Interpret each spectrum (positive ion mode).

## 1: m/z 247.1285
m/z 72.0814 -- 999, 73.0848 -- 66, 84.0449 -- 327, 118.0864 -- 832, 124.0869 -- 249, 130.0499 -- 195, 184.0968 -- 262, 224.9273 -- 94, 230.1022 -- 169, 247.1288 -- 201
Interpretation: [M+H]+ of C10H18N2O5; best candidate, uncertain: gamma-glutamylvaline, CC(C)C(NC(=O)CCC(N)C(=O)O)C(=O)O. Class: Carboxylic acids and derivatives. Confidence 0.69. RT = 28 s.
Peak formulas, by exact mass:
  72.0814 = C4H10N+ (loss of C6H9NO5)
  84.0449 = C4H6NO+ (loss of C6H13NO4)
  118.0864 = C5H12NO2+ (loss of C5H7NO3)
  130.0499 = C5H8NO3+ (loss of C5H11NO2)
  184.0968 = C9H14NO3+ (loss of CH5NO2)
  230.1022 = C10H16NO5+ (loss of NH3)
  247.1288 = C10H19N2O5+ precursor
Chance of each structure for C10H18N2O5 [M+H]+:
  gamma-glutamylvaline, CC(C)C(NC(=O)CCC(N)C(=O)O)C(=O)O: 0.69
  2-amino-5-[[(1S)-1-carboxybutyl]amino]-5-oxopentanoic acid, CCCC(NC(=O)CCC(N)C(=O)O)C(=O)O: 0.04
  none of these: 0.27

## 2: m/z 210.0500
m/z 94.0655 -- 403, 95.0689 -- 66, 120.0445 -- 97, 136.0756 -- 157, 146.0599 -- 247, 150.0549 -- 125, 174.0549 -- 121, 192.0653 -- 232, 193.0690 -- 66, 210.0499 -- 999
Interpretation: No confident formula. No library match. RT = 30 s

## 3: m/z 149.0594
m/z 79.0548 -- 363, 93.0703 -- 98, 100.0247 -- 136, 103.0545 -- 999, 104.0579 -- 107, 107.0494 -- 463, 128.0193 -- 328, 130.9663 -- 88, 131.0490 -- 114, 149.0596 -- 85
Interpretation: C9H9O2+; most likely C9H8O2 as [M+H]+. No structure assigned. Confidence 0.81. RT = 30 s.
Peak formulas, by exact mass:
  79.0548 = C6H7+ (loss of C3H2O2)
  93.0703 = C7H9+ (loss of C2O2)
  103.0545 = C8H7+ (loss of CH2O2)
  107.0494 = C7H7O+ (loss of C2H2O)
  131.0490 = C9H7O+ (loss of H2O)
  149.0596 = C9H9O2+ precursor
Chance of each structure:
  O=C(O)CC(O)c1ccccc1 as [M+H-H2O]+: 0.16
  3-Isochromanone, O=C1Cc2ccccc2CO1 as [M+H]+: 0.03
  none of these: 0.81

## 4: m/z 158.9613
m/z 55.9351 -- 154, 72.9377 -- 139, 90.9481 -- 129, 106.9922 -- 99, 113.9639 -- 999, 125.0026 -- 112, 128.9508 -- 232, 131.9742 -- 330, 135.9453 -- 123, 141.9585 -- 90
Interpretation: Reads as inorganic or metal-containing ion. Confidence 0.80. RT = 30 s

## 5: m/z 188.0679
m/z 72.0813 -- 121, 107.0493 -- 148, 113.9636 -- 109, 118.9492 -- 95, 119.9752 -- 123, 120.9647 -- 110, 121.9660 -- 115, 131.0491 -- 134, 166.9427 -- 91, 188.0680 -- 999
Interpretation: Ion formula probably C9H11NNaO2+. A better scan would help confirm this. RT = 31 s

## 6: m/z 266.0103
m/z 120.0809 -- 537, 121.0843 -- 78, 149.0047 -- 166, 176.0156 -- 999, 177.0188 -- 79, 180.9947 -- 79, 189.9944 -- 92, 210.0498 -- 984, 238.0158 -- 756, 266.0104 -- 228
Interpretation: Probably not a sample metabolite as such: iron adduct ion, FeC10H12NO4+. A better scan would help confirm this. Confidence 0.72. RT = 31 s

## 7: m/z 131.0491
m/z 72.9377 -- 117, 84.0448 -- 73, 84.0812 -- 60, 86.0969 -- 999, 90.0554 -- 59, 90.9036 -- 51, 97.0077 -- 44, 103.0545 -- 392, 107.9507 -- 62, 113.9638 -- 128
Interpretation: Neutral losses: CO to 103.0545. Fragments with one fitting formula: 103.0545 C8H7+, 84.0812 C5H10N+. No confident formula. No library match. RT = 32 s

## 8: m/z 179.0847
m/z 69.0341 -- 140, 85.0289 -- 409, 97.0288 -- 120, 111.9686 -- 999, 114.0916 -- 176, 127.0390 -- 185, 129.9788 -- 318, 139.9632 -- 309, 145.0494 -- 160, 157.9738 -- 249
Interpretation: Fragments with one fitting formula: 114.0916 C6H12NO+. No confident formula. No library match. RT = 32 s

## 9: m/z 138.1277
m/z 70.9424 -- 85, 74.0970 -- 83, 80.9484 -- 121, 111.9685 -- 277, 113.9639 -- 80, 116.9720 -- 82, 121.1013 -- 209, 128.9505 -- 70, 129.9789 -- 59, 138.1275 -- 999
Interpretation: Composition C9H16N+; not identified further. RT = 33 s

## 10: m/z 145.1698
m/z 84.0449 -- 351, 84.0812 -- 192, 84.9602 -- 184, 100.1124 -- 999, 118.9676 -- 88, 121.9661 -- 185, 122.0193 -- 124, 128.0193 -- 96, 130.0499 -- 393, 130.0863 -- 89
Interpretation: C8H21N2+; most likely C8H20N2 as [M+H]+. No structure assigned. Some main peaks are unassigned, so the spectrum may be mixed. RT = 34 s

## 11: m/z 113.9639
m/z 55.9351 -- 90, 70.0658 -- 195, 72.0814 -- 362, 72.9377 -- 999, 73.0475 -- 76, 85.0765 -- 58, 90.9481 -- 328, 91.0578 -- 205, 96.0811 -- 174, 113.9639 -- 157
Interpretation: Probably not a sample metabolite as such: iron adduct ion, FeC2H4NO+. A better scan would help confirm this. Confidence 0.95. RT = 35 s

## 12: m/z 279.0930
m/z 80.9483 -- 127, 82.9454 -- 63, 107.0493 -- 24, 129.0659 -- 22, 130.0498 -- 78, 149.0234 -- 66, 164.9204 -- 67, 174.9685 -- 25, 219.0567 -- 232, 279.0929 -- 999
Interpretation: Ion formula probably C18H16OP+. A better scan would help confirm this. RT = 35 s

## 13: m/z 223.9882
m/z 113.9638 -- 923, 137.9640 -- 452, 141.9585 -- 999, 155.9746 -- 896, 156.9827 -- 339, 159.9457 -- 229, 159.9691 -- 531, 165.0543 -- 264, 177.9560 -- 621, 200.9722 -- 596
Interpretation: Reads as inorganic or metal-containing ion. Confidence 0.80. RT = 36 s

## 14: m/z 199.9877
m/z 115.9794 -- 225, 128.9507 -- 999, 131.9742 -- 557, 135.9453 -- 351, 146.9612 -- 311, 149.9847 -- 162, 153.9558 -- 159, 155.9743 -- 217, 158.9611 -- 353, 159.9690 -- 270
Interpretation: Reads as inorganic or metal-containing ion. Confidence 0.80. RT = 37 s

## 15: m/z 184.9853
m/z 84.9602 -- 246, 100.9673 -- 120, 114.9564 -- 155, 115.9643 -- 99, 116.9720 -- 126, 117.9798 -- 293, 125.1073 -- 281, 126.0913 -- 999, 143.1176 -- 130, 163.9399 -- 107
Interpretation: Reads as inorganic or metal-containing ion. Confidence 0.80. RT = 38 s

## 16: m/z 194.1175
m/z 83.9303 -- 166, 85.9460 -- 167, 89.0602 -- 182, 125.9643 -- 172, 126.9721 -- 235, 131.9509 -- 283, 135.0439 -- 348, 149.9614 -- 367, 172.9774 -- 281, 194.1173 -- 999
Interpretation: Composition C11H16NO2+; not identified further. A better scan would help confirm this. Some main peaks are unassigned, so the spectrum may be mixed. RT = 38 s

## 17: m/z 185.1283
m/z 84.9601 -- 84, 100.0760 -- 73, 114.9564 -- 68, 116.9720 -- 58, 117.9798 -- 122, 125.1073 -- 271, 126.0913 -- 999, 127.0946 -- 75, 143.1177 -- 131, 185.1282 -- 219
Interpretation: [M+H]+ of C9H16N2O2; best candidate, uncertain: N-[3-(2-oxopyrrolidin-1-yl)propyl]acetamide, CC(=O)NCCCN1CCCC1=O. Confidence 0.50. RT = 39 s.
Peak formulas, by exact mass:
  100.0760 = C5H10NO+ (loss of C4H7NO)
  125.1073 = C7H13N2+ (loss of C2H4O2)
  126.0913 = C7H12NO+ (loss of C2H5NO)
  143.1177 = C7H15N2O+ (loss of C2H2O)
  185.1282 = C9H17N2O2+ precursor
Chance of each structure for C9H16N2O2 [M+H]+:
  N-[3-(2-oxopyrrolidin-1-yl)propyl]acetamide, CC(=O)NCCCN1CCCC1=O: 0.50
  none of these: 0.50

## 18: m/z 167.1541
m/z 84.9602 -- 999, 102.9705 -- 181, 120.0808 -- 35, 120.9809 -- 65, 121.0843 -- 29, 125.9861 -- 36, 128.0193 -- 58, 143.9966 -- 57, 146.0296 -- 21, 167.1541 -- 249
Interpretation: Ion formula probably C10H19N2+. This spectrum alone may not be enough to confirm it. Some main peaks are unassigned, so the spectrum may be mixed. RT = 39 s

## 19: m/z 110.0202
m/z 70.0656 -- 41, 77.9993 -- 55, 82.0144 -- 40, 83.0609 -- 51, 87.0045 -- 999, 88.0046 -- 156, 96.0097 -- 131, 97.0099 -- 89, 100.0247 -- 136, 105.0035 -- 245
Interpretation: Probably not a sample metabolite as such: magnesium adduct ion, MgC2H4N3O+. Confidence 0.91. RT = 41 s

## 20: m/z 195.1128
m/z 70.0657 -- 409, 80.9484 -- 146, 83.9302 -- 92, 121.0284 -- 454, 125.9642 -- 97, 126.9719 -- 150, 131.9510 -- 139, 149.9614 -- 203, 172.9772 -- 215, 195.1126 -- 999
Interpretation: Ion formula probably C10H15N2O2+. RT = 45 s

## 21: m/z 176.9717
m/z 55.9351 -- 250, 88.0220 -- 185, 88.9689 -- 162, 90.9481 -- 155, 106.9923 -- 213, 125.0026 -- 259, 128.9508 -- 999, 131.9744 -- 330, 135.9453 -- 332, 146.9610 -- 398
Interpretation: Reads as inorganic or metal-containing ion. Confidence 0.80. RT = 48 s

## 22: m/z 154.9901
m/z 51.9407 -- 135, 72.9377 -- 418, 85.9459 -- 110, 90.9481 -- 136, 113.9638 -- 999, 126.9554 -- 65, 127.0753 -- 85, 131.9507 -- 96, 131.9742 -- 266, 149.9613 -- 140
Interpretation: Reads as inorganic or metal-containing ion. Confidence 0.80. RT = 51 s

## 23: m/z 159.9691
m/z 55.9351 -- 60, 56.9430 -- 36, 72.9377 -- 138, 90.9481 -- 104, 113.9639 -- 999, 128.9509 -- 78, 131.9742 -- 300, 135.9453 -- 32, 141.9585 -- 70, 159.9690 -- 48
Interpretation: Reads as inorganic or metal-containing ion. Confidence 0.80. RT = 52 s

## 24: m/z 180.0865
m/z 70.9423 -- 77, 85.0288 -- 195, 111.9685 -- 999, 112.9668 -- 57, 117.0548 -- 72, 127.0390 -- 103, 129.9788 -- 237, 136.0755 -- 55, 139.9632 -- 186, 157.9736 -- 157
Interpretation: Ion formula probably C6H14NO5+. Some main peaks are unassigned, so the spectrum may be mixed. RT = 54 s

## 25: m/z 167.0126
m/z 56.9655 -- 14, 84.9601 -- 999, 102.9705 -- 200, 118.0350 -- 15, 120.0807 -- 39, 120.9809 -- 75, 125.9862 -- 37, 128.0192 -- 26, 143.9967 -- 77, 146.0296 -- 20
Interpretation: Reads as inorganic or metal-containing ion. Confidence 0.80. RT = 57 s

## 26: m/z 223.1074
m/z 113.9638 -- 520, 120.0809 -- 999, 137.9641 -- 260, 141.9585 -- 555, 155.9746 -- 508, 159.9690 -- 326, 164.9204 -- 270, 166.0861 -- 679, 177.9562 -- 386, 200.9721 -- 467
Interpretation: [M+H]+ of C11H14N2O3; probably Glycyl-phenylalanine, NCC(=O)NC(Cc1ccccc1)C(=O)O or a near isomer. Some main peaks are unassigned, so the spectrum may be mixed. RT = 57 s

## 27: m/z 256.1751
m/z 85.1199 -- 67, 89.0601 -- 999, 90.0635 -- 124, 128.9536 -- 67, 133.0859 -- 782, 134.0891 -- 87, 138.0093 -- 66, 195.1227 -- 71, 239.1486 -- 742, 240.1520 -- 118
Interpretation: [M+NH4]+ of C10H22O6, probably pentaethylene glycol, OCCOCCOCCOCCOCCO. Class: Organooxygen compounds. Confidence 0.89. RT = 57 s.
Peak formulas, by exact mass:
  89.0601 = C4H9O2+ (*CCOCCO)
  133.0859 = C6H13O3+ (*CCOCCOCCO)
  195.1227 = C8H19O5+ (*OCCOCCOCCOCCO)
  239.1486 = C10H23O6+ (loss of NH3)
Chance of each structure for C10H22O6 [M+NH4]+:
  pentaethylene glycol, OCCOCCOCCOCCOCCO: 0.89
  none of these: 0.11

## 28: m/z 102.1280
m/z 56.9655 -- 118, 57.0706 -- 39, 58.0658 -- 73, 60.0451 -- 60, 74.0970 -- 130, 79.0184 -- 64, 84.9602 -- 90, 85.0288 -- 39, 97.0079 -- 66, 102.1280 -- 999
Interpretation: [M+H]+ of C6H15N; best candidate, uncertain: Triethylamine, CCN(CC)CC. RT = 57 s

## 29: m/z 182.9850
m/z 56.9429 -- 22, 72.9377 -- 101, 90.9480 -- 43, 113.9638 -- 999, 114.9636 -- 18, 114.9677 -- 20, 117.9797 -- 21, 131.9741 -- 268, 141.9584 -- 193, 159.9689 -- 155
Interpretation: Reads as inorganic or metal-containing ion. Confidence 0.80. RT = 57 s

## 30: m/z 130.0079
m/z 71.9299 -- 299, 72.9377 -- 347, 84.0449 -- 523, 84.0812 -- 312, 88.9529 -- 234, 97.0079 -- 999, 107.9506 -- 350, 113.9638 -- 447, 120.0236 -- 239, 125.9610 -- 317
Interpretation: No confident formula. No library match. RT = 59 s

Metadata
Species: Homo sapiens
Mass spectrometer: Q Exactive
Sample metadata: material: blood plasma
Dataset: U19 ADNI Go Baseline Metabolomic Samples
Keywords: plasma
